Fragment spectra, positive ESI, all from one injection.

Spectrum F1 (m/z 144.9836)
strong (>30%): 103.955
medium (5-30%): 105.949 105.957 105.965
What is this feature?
Ion formula probably C5H2N2NaS+. This scan alone may not settle the call. Much of the strong signal is not assigned to this ion. Observed at 13.3 min. CE 20.

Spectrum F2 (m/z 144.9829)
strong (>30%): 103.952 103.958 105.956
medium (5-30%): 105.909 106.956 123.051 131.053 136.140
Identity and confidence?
Ion formula probably C5H2N2NaS+. This scan alone may not settle the call. Much of the strong signal is not assigned to this ion. Observed at 13.3 min. CE 20.

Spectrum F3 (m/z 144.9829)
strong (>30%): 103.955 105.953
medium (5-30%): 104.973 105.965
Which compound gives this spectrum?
Ion formula probably C5H2N2NaS+. This scan alone may not settle the call. Much of the strong signal is not assigned to this ion. Observed at 13.3 min. CE 20.

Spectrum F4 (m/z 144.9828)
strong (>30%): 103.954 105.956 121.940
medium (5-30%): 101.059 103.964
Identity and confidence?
Ion formula probably C5H2N2NaS+. This scan alone may not settle the call. Much of the strong signal is not assigned to this ion. Observed at 13.3 min. CE 20.

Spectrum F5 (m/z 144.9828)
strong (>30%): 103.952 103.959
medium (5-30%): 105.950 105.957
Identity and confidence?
Ion formula probably C5H2N2NaS+. This scan alone may not settle the call. Much of the strong signal is not assigned to this ion. Observed at 13.3 min. CE 20.

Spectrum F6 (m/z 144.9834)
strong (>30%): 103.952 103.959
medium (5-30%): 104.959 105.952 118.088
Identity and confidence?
Ion formula probably C5H2N2NaS+. This scan alone may not settle the call. Much of the strong signal is not assigned to this ion. Observed at 13.3 min. CE 20.

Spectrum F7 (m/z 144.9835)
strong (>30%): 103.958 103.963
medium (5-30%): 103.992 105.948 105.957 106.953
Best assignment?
Ion formula probably C5H2N2NaS+. This scan alone may not settle the call. Much of the strong signal is not assigned to this ion. Observed at 13.4 min. CE 20.

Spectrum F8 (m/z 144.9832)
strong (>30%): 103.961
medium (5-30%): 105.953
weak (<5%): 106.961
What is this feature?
Ion formula probably C5H2N2NaS+. This scan alone may not settle the call. Much of the strong signal is not assigned to this ion. Observed at 13.4 min. CE 20.

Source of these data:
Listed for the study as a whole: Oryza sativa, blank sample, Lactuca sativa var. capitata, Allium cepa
Mass spectrometer: Waters Xevo G2 Q-Tof
Sample: tissue: seed; organism: Sesamum indicum
Data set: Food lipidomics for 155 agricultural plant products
